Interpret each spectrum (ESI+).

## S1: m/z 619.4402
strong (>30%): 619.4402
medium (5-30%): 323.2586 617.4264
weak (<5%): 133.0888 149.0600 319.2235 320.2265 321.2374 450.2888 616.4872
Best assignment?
Tentative composition C31H64NaO10+. Another ion of the same compound would help confirm this. Observed at 6.4 min.

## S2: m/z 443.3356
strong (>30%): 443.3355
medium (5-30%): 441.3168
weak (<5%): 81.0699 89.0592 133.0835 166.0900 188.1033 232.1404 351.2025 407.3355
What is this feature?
By mass alone: 89.0592 C4H9O2+, 81.0699 C6H9+. No confident formula. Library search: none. Observed at 6.4 min.

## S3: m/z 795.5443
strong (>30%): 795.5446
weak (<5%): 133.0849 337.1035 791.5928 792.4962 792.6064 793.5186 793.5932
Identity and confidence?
Tentative composition C39H80NaO14+. Another ion of the same compound would help confirm this. Observed at 6.4 min.

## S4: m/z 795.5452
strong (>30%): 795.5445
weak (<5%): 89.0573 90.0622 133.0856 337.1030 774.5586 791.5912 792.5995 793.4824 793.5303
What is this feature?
Tentative composition C39H80NaO14+. Another ion of the same compound would help confirm this. Observed at 6.5 min.

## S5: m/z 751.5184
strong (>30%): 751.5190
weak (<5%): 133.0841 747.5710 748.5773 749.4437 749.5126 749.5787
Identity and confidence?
Tentative composition C37H76NaO13+. Another ion of the same compound would help confirm this. Observed at 6.5 min.

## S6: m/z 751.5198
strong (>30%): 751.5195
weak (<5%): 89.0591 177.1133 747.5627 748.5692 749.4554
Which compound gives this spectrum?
Tentative composition C37H76NaO13+. Another ion of the same compound would help confirm this. Observed at 6.5 min.

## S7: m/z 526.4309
strong (>30%): 133.0855 509.4044 [C27H57O8+ (loss of NH3)] 510.4080 526.4307 [precursor]
medium (5-30%): 85.1001 [C6H13+] 89.0596 177.1114 327.2022
weak (<5%): 99.1167 [C7H15+] 113.1334
Identity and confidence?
Tentative composition C27H60NO8+. Another ion of the same compound would help confirm this. Observed at 6.5 min.

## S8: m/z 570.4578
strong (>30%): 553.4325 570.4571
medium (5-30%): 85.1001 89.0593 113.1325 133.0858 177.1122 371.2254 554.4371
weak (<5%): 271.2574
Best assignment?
Tentative composition C29H64NO9+. The call may need more than this one scan. Observed at 6.5 min.

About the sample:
Species: Homo sapiens
Acquired on: maXis
Study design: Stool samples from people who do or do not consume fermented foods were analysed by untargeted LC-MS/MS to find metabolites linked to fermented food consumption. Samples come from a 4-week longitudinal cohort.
Material: feces
Data set: Danone fermentation study
Keywords: fecal, fermentation, fermented foods
MassIVE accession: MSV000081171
